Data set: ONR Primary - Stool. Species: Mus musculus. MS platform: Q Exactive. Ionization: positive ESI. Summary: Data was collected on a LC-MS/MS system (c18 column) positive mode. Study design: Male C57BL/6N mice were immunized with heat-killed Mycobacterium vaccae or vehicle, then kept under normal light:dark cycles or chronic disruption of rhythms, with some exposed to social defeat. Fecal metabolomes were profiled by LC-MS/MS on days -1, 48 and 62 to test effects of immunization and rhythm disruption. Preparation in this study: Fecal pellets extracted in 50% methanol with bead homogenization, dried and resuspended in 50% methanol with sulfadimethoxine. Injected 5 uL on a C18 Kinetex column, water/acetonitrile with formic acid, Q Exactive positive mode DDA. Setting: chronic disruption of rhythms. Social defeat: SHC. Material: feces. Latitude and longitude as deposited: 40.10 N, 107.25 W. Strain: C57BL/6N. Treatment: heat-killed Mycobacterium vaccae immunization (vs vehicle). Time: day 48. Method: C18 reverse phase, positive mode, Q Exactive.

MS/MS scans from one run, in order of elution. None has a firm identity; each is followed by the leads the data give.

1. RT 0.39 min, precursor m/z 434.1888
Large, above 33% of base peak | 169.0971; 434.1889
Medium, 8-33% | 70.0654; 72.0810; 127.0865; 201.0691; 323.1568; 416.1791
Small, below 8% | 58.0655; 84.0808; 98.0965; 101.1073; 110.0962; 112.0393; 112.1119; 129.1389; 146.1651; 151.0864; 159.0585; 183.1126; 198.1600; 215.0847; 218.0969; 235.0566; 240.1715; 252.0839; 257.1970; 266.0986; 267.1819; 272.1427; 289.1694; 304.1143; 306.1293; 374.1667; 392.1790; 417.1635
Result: Likely formula C17H31N5O4S2 ([M+H]+, ion C17H32N5O4S2+).
Peak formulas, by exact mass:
  58.0655 C3H8N+
  70.0654 C4H8N+
  72.0810 C4H10N+
  84.0808 C5H10N+
  98.0965 C6H12N+
  101.1073 C5H13N2+
  110.0962 C7H12N+
  112.0393 C5H6NO2+
  112.1119 C7H14N+
  127.0865 C6H11N2O+
  129.1389 C7H17N2+
  146.1651 C7H20N3+
  151.0864 C8H11N2O+
  159.0585 C6H11N2OS+
  169.0971 C8H13N2O2+
  183.1126 C9H15N2O2+
  198.1600 C10H20N3O+
  240.1715 C12H22N3O2+ (C5H10N2O2S2 lost)
  257.1970 C12H25N4O2+ (C5H7NO2S2 lost)
  266.0986 C9H20N3O2S2+ (C8H12N2O2 lost)
  267.1819 C13H23N4O2+ (C4H9NO2S2 lost)
  272.1427 C12H22N3O2S+ (C5H10N2O2S lost)
  289.1694 C12H25N4O2S+ (C5H7NO2S lost)
  304.1143 C12H22N3O2S2+ (C5H10N2O2 lost)
  306.1293 C12H24N3O2S2+ (C5H8N2O2 lost)
  323.1568 C12H27N4O2S2+ (C5H5NO2 lost)
  374.1667 C15H28N5O2S2+ (C2H4O2 lost)
  392.1790 C15H30N5O3S2+ (C2H2O lost)
  416.1791 C17H30N5O3S2+ (H2O lost)
  417.1635 C17H29N4O4S2+ (NH3 lost)
  434.1889 C17H32N5O4S2+ precursor

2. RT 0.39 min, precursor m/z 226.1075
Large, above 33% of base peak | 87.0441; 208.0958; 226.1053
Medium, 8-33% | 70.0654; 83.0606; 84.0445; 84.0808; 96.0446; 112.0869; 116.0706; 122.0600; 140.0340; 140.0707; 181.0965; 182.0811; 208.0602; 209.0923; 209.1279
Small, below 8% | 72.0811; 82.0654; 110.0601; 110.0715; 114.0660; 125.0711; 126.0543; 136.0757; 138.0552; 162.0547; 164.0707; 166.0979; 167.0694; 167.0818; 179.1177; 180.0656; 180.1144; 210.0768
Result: Losses from the precursor: C2H6O to 180.0656. Fragments with one fitting formula: 167.0818 C8H11N2O2+, 140.0707 C7H10NO2+, 140.0340 C6H6NO3+, 138.0552 C7H8NO2+, 136.0757 C8H10NO+, 122.0600 C7H8NO+, 116.0706 C5H10NO2+, 110.0601 C6H8NO+, 96.0446 C5H6NO+, 87.0441 C4H7O2+, 84.0808 C5H10N+, 84.0445 C4H6NO+, 83.0606 C4H7N2+, 82.0654 C5H8N+, 72.0811 C4H10N+, 70.0654 C4H8N+. Often a marker: 84.0808 (lysine or pipecolate immonium), 84.0445 (glutamate or glutamine fragment), 70.0654 (proline immonium); isomers are possible.

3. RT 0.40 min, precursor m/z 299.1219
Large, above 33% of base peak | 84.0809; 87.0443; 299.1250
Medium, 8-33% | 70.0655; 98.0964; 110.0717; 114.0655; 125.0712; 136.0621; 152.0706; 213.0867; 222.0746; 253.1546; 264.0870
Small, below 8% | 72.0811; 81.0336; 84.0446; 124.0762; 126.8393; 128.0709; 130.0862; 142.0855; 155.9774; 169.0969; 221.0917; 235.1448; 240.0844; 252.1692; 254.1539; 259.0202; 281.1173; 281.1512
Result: Tentative composition C13H19N2O6+. This ion alone may not settle the call.
Peak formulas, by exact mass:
  70.0655 C4H8N+
  72.0811 C4H10N+
  81.0336 C5H5O+
  84.0446 C4H6NO+
  84.0809 C5H10N+
  87.0443 C4H7O2+
  98.0964 C6H12N+
  124.0762 C7H10NO+ (C6H9NO5 lost)
  125.0712 C6H9N2O+ (C7H10O5 lost)
  128.0709 C6H10NO2+ (C7H9NO4 lost)
  130.0862 C6H12NO2+ (C7H7NO4 lost)
  142.0855 C7H12NO2+ (C6H7NO4 lost)
  152.0706 C8H10NO2+ (C5H9NO4 lost)
  169.0969 C8H13N2O2+ (C5H6O4 lost)
  213.0867 C9H13N2O4+ (C4H6O2 lost)
  221.0917 C11H13N2O3+ (C2H6O3 lost)
  264.0870 C13H14NO5+ (H2O + NH3 lost)
  299.1250 C13H19N2O6+ precursor

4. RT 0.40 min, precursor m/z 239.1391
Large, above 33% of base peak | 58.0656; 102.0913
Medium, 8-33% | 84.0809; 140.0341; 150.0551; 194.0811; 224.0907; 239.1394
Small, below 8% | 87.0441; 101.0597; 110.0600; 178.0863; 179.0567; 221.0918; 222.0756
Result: Likely formula C12H18N2O3 ([M+H]+, ion C12H19N2O3+). A better scan would help confirm this.
Peak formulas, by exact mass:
  58.0656 C3H8N+ (C9H11NO3 lost)
  84.0809 C5H10N+ (C7H9NO3 lost)
  87.0441 C4H7O2+ (C8H12N2O lost)
  102.0913 C5H12NO+ (C7H7NO2 lost)
  140.0341 C6H6NO3+ (C6H13N lost)
  150.0551 C8H8NO2+ (C4H11NO lost)
  178.0863 C10H12NO2+ (C2H7NO lost)
  194.0811 C10H12NO3+ (C2H7N lost)
  239.1394 C12H19N2O3+ precursor

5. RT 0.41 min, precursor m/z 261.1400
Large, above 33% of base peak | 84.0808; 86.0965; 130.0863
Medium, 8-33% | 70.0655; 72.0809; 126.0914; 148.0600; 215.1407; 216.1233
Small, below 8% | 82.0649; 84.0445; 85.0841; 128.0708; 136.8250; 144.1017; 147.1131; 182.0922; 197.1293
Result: Fragments with one fitting formula: 147.1131 C6H15N2O2+, 130.0863 C6H12NO2+, 128.0708 C6H10NO2+, 86.0965 C5H12N+, 84.0445 C4H6NO+, 82.0649 C5H8N+, 72.0809 C4H10N+, 70.0655 C4H8N+. Often a marker: 86.0965 (leucine or isoleucine immonium); isomers are possible.

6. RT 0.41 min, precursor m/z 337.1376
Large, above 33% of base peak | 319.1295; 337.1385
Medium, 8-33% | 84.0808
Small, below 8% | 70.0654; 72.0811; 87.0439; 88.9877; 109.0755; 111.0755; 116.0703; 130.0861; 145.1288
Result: Ranked ion formulas (unconfirmed): C16H21N2O6+ (88% of fragment height). The first would be C16H20N2O6 as [M+H]+. If C16H21N2O6+: fragments: 319.1295 C16H19N2O5+, 130.0861 C6H12NO2+, 116.0703 C5H10NO2+, 109.0755 C6H9N2+, 88.9877 C2HO4+, 87.0439 C4H7O2+, 84.0808 C5H10N+, 72.0811 C4H10N+, 70.0654 C4H8N+.

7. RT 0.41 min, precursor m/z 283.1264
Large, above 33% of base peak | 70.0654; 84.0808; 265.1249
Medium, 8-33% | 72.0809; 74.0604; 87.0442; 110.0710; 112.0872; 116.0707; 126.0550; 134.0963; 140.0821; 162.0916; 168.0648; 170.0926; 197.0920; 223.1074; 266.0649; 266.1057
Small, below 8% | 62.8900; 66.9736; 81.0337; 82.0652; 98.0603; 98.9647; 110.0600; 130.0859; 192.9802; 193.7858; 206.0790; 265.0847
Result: Fragments with one fitting formula: 126.0550 C6H8NO2+, 116.0707 C5H10NO2+, 110.0710 C5H8N3+, 110.0600 C6H8NO+, 98.0603 C5H8NO+, 87.0442 C4H7O2+, 84.0808 C5H10N+, 82.0652 C5H8N+, 81.0337 C5H5O+, 74.0604 C3H8NO+, 72.0809 C4H10N+, 70.0654 C4H8N+. Often a marker: 84.0808 (lysine or pipecolate immonium), 70.0654 (proline immonium); isomers are possible.

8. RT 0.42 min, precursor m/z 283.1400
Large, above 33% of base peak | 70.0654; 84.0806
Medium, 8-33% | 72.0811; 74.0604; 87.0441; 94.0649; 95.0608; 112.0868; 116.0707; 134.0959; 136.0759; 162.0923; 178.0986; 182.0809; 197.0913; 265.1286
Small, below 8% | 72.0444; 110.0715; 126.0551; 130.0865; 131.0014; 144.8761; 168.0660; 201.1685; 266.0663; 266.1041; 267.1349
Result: Ranked ion formulas (unconfirmed): C12H19N4O4+ (93% of fragment height). The first would be C12H18N4O4 as [M+H]+. If C12H19N4O4+: peaks explained: 265.1286 C12H17N4O3+, 197.0913 C9H13N2O3+, 182.0809 C9H12NO3+, 168.0660 C8H10NO3+, 162.0923 C10H12NO+, 136.0759 C8H10NO+, 134.0959 C9H12N+, 130.0865 C6H12NO2+, 126.0551 C6H8NO2+, 116.0707 C5H10NO2+, 112.0868 C5H10N3+, 110.0715 C5H8N3+, 95.0608 C5H7N2+, 94.0649 C6H8N+, 87.0441 C4H7O2+, 84.0806 C5H10N+, 74.0604 C3H8NO+, 72.0811 C4H10N+, 72.0444 C3H6NO+, 70.0654 C4H8N+.

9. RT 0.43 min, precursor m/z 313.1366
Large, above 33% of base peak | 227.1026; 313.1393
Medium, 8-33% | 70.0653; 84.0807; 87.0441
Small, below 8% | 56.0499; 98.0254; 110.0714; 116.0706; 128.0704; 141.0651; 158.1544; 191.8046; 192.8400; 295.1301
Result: Tentative composition C14H21N2O6+.
Peak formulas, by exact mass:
  70.0653 C4H8N+
  84.0807 C5H10N+
  87.0441 C4H7O2+
  116.0706 C5H10NO2+ (C9H11NO4 lost)
  141.0651 C6H9N2O2+ (C8H12O4 lost)
  227.1026 C10H15N2O4+ (C4H6O2 lost)
  295.1301 C14H19N2O5+ (H2O lost)
  313.1393 C14H21N2O6+ precursor

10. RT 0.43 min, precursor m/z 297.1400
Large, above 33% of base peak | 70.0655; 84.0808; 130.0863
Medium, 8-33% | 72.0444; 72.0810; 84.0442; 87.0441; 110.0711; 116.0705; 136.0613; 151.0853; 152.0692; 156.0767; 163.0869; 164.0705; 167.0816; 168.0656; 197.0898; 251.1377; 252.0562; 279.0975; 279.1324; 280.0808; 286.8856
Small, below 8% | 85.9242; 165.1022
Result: Fragments with one fitting formula: 167.0816 C8H11N2O2+, 87.0441 C4H7O2+, 84.0808 C5H10N+, 84.0442 C4H6NO+, 72.0810 C4H10N+, 72.0444 C3H6NO+, 70.0655 C4H8N+. Often a marker: 84.0808 (lysine or pipecolate immonium), 70.0655 (proline immonium); isomers are possible.

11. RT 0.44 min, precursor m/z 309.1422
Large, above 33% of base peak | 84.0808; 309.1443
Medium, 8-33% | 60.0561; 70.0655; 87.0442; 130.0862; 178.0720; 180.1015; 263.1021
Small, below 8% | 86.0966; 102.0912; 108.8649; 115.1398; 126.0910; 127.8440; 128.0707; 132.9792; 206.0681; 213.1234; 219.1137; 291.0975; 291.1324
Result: Tentative composition C15H21N2O5+.
Peak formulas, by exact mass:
  70.0655 C4H8N+
  84.0808 C5H10N+
  86.0966 C5H12N+
  87.0442 C4H7O2+
  102.0912 C5H12NO+
  126.0910 C7H12NO+ (C8H9NO4 lost)
  128.0707 C6H10NO2+ (C9H11NO3 lost)
  130.0862 C6H12NO2+ (C9H9NO3 lost)
  180.1015 C10H14NO2+ (C5H7NO3 lost)
  213.1234 C10H17N2O3+ (C5H4O2 lost)
  219.1137 C12H15N2O2+ (C3H6O3 lost)
  263.1021 C13H15N2O4+ (C2H6O lost)
  309.1443 C15H21N2O5+ precursor

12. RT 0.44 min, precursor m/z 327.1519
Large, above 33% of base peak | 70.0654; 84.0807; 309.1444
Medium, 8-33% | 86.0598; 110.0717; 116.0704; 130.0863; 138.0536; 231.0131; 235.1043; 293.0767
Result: Fragments with one fitting formula: 130.0863 C6H12NO2+, 116.0704 C5H10NO2+, 86.0598 C4H8NO+, 84.0807 C5H10N+, 70.0654 C4H8N+. Often a marker: 84.0807 (lysine or pipecolate immonium), 70.0654 (proline immonium); isomers are possible.

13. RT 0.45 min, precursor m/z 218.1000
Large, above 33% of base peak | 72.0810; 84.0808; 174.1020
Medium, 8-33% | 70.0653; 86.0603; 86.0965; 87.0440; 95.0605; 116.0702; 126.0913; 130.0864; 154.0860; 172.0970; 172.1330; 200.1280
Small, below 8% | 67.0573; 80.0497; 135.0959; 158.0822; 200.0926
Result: Fragments with one fitting formula: 116.0702 C5H10NO2+, 95.0605 C5H7N2+, 86.0965 C5H12N+, 80.0497 C5H6N+, 72.0810 C4H10N+.

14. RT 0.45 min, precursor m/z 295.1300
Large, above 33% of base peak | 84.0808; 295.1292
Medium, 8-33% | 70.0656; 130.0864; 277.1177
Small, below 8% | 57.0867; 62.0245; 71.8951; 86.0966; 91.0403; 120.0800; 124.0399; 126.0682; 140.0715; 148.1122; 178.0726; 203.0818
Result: Fragments with one fitting formula: 148.1122 C10H14N+, 130.0864 C6H12NO2+, 124.0399 C6H6NO2+, 86.0966 C5H12N+, 84.0808 C5H10N+, 70.0656 C4H8N+. Often a marker: 84.0808 (lysine or pipecolate immonium), 70.0656 (proline immonium); isomers are possible.

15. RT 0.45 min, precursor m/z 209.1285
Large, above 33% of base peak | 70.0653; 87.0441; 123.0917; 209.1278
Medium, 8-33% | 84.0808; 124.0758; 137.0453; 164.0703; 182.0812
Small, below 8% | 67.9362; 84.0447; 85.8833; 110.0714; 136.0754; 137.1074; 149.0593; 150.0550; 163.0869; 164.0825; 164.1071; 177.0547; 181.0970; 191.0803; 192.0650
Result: Tentative composition C11H17N2O2+.
Peak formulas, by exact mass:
  70.0653 C4H8N+ (C7H9NO2 lost)
  84.0447 C4H6NO+ (C7H11NO lost)
  84.0808 C5H10N+ (C6H7NO2 lost)
  87.0441 C4H7O2+ (C7H10N2 lost)
  123.0917 C7H11N2+ (C4H6O2 lost)
  124.0758 C7H10NO+ (C4H7NO lost)
  136.0754 C8H10NO+ (C3H7NO lost)
  137.1074 C8H13N2+ (C3H4O2 lost)
  149.0593 C9H9O2+ (C2H8N2 lost)
  150.0550 C8H8NO2+ (C3H9N lost)
  163.0869 C9H11N2O+ (C2H6O lost)
  164.0703 C9H10NO2+ (C2H7N lost)
  164.1071 C10H14NO+ (CH3NO lost)
  181.0970 C9H13N2O2+ (C2H4 lost)
  209.1278 C11H17N2O2+ precursor

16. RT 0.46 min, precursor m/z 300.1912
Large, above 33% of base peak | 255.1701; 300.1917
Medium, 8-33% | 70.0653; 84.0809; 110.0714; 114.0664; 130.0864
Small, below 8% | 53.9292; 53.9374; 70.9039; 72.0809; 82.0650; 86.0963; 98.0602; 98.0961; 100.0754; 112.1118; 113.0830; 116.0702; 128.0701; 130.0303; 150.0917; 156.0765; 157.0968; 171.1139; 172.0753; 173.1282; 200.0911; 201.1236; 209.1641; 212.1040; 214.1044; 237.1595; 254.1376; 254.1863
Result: Tentative composition C14H26N3O4+. A better scan would help confirm this.
Peak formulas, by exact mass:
  70.0653 C4H8N+
  72.0809 C4H10N+
  82.0650 C5H8N+
  84.0809 C5H10N+
  86.0963 C5H12N+
  98.0602 C5H8NO+
  98.0961 C6H12N+
  100.0754 C5H10NO+
  110.0714 C5H8N3+ (C9H18O4 lost)
  112.1118 C7H14N+ (C7H12N2O4 lost)
  114.0664 C4H8N3O+ (C10H18O3 lost)
  116.0702 C5H10NO2+ (C9H16N2O2 lost)
  128.0701 C6H10NO2+ (C8H16N2O2 lost)
  130.0864 C6H12NO2+ (C8H14N2O2 lost)
  150.0917 C9H12NO+ (C5H14N2O3 lost)
  156.0765 C6H10N3O2+ (C8H16O2 lost)
  157.0968 C7H13N2O2+ (C7H13NO2 lost)
  172.0753 C11H10NO+ (C3H16N2O3 lost)
  173.1282 C8H17N2O2+ (C6H9NO2 lost)
  200.0911 C9H14NO4+ (C5H12N2 lost)
  201.1236 C9H17N2O3+ (C5H9NO lost)
  209.1641 C12H21N2O+ (C2H5NO3 lost)
  212.1040 C11H16O4+•
  237.1595 C13H21N2O2+ (CH5NO2 lost)
  254.1376 C13H20NO4+ (CH6N2 lost)
  254.1863 C13H24N3O2+ (CH2O2 lost)
  255.1701 C13H23N2O3+ (CH3NO lost)
  300.1917 C14H26N3O4+ precursor
